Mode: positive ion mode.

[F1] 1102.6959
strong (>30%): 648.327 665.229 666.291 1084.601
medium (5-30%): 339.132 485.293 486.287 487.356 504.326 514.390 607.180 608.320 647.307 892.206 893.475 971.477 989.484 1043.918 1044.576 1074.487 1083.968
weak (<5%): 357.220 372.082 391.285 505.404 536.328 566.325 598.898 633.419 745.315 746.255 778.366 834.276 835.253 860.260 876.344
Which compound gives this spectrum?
Tentatively Aureobasidin A, CCC(C)C1NC(=O)C2CCCN2C(=O)C(Cc2ccccc2)N(C)C(=O)C(Cc2ccccc2)NC(=O)C(C(C)C)N(C)C(=O)C(C(C)CC)OC(=O)C(C(C)(C)O)N(C)C(=O)C(CC(C)C)NC(=O)C(C(C)C)N(C)C1=O or a related isomer (C60H92N8O11, [M+H]+). The selected precursor is its M+1 isotope peak. (p = 0.52). Retention 11.9 min. Collision energy 35.

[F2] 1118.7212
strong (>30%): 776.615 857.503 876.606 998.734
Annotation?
Best ion formula, uncertain: C60H96N9O11+. This ion alone may not settle the call. (p = 0.77). Retention 11.9 min. Collision energy 35.

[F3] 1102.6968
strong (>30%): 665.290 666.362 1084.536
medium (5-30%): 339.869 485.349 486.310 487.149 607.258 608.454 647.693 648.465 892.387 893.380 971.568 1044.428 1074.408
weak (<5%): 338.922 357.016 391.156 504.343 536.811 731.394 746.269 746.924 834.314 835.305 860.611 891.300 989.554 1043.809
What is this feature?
Tentatively Aureobasidin A, CCC(C)C1NC(=O)C2CCCN2C(=O)C(Cc2ccccc2)N(C)C(=O)C(Cc2ccccc2)NC(=O)C(C(C)C)N(C)C(=O)C(C(C)CC)OC(=O)C(C(C)(C)O)N(C)C(=O)C(CC(C)C)NC(=O)C(C(C)C)N(C)C1=O or a related isomer (C60H92N8O11, [M+H]+). The selected precursor is its M+1 isotope peak. (p = 0.52). Retention 12.0 min. Collision energy 35.

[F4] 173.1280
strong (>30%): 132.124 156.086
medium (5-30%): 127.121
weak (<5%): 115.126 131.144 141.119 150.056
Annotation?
Best ion formula, uncertain: C8H17N2O2+. A better scan would help confirm this. Some main peaks are unassigned, so the spectrum may be mixed. Retention 11.9 min. Collision energy 35.

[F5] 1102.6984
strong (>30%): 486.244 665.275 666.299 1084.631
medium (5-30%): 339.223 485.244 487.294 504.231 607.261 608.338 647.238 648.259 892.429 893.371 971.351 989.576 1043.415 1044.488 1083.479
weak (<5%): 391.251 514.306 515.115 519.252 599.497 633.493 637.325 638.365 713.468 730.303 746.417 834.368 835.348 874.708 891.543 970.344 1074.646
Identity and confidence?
Tentatively Aureobasidin A, CCC(C)C1NC(=O)C2CCCN2C(=O)C(Cc2ccccc2)N(C)C(=O)C(Cc2ccccc2)NC(=O)C(C(C)C)N(C)C(=O)C(C(C)CC)OC(=O)C(C(C)(C)O)N(C)C(=O)C(CC(C)C)NC(=O)C(C(C)C)N(C)C1=O or a related isomer (C60H92N8O11, [M+H]+). The selected precursor is its M+1 isotope peak. (p = 0.52). Retention 11.7 min. Collision energy 35.

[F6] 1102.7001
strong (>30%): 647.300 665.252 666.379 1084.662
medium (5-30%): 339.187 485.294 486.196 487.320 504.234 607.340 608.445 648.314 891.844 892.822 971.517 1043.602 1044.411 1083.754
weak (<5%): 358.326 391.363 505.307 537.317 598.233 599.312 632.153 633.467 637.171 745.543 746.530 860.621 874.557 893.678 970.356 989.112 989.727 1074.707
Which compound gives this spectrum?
Tentatively Aureobasidin A, CCC(C)C1NC(=O)C2CCCN2C(=O)C(Cc2ccccc2)N(C)C(=O)C(Cc2ccccc2)NC(=O)C(C(C)C)N(C)C(=O)C(C(C)CC)OC(=O)C(C(C)(C)O)N(C)C(=O)C(CC(C)C)NC(=O)C(C(C)C)N(C)C1=O or a related isomer (C60H92N8O11, [M+H]+). The selected precursor is its M+1 isotope peak. (p = 0.52). Retention 11.6 min. Collision energy 35.

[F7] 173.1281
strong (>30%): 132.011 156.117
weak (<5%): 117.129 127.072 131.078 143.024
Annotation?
Best ion formula, uncertain: C8H17N2O2+. A better scan would help confirm this. Some main peaks are unassigned, so the spectrum may be mixed. Retention 11.8 min. Collision energy 35.

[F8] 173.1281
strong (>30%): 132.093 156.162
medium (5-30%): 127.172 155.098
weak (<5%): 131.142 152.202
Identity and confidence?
Best ion formula, uncertain: C8H17N2O2+. A better scan would help confirm this. Some main peaks are unassigned, so the spectrum may be mixed. Retention 11.7 min. Collision energy 35.

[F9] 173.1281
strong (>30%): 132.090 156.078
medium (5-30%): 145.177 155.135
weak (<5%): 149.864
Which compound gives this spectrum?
Best ion formula, uncertain: C8H17N2O2+. A better scan would help confirm this. Some main peaks are unassigned, so the spectrum may be mixed. Retention 11.7 min. Collision energy 35.

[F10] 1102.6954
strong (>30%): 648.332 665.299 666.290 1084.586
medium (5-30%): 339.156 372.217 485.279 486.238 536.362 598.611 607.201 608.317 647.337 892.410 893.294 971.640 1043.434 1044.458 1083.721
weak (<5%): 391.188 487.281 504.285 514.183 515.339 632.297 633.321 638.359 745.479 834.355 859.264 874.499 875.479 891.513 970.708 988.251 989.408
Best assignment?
Tentatively Aureobasidin A, CCC(C)C1NC(=O)C2CCCN2C(=O)C(Cc2ccccc2)N(C)C(=O)C(Cc2ccccc2)NC(=O)C(C(C)C)N(C)C(=O)C(C(C)CC)OC(=O)C(C(C)(C)O)N(C)C(=O)C(CC(C)C)NC(=O)C(C(C)C)N(C)C1=O or a related isomer (C60H92N8O11, [M+H]+). The selected precursor is its M+1 isotope peak. (p = 0.52). Retention 11.7 min. Collision energy 35.

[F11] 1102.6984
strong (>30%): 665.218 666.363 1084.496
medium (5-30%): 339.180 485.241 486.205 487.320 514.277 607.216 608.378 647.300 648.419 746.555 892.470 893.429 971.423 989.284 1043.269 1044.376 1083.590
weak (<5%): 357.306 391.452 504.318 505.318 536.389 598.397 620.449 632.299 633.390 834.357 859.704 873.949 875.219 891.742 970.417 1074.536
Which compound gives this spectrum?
Tentatively Aureobasidin A, CCC(C)C1NC(=O)C2CCCN2C(=O)C(Cc2ccccc2)N(C)C(=O)C(Cc2ccccc2)NC(=O)C(C(C)C)N(C)C(=O)C(C(C)CC)OC(=O)C(C(C)(C)O)N(C)C(=O)C(CC(C)C)NC(=O)C(C(C)C)N(C)C1=O or a related isomer (C60H92N8O11, [M+H]+). The selected precursor is its M+1 isotope peak. (p = 0.52). Retention 11.8 min. Collision energy 35.

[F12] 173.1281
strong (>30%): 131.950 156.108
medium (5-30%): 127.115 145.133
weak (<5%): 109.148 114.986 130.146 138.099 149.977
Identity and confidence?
Best ion formula, uncertain: C8H17N2O2+. A better scan would help confirm this. Some main peaks are unassigned, so the spectrum may be mixed. Retention 11.8 min. Collision energy 35.

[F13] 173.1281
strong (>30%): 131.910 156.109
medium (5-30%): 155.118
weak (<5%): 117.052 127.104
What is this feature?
Mass differences fit H2O to 155.118. Best ion formula, uncertain: C8H17N2O2+. A better scan would help confirm this. Some main peaks are unassigned, so the spectrum may be mixed. Retention 11.7 min. Collision energy 35.

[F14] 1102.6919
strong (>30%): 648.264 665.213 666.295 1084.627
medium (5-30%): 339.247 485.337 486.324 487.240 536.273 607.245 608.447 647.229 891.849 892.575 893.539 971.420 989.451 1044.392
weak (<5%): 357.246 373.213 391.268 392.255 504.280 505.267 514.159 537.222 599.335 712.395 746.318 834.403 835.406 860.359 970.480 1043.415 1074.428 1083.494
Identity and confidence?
Tentatively Aureobasidin A, CCC(C)C1NC(=O)C2CCCN2C(=O)C(Cc2ccccc2)N(C)C(=O)C(Cc2ccccc2)NC(=O)C(C(C)C)N(C)C(=O)C(C(C)CC)OC(=O)C(C(C)(C)O)N(C)C(=O)C(CC(C)C)NC(=O)C(C(C)C)N(C)C1=O or a related isomer (C60H92N8O11, [M+H]+). The selected precursor is its M+1 isotope peak. (p = 0.51). Retention 11.9 min. Collision energy 35.

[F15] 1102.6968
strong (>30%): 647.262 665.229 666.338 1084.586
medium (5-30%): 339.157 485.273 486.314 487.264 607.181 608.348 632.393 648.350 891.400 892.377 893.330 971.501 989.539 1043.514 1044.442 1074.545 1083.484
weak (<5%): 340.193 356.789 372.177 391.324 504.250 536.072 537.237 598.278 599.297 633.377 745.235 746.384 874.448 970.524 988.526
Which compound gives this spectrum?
Tentatively Aureobasidin A, CCC(C)C1NC(=O)C2CCCN2C(=O)C(Cc2ccccc2)N(C)C(=O)C(Cc2ccccc2)NC(=O)C(C(C)C)N(C)C(=O)C(C(C)CC)OC(=O)C(C(C)(C)O)N(C)C(=O)C(CC(C)C)NC(=O)C(C(C)C)N(C)C1=O or a related isomer (C60H92N8O11, [M+H]+). The selected precursor is its M+1 isotope peak. (p = 0.52). Retention 11.7 min. Collision energy 35.

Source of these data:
Source given for the study: Brassica oleracea var. capitata
Mass spectrometer: LTQ-FT (Thermo Fisher Scientific)
Run details: tissue: leaf; organism: Brassica oleracea var. capitata; cultivar: K7-705
Study: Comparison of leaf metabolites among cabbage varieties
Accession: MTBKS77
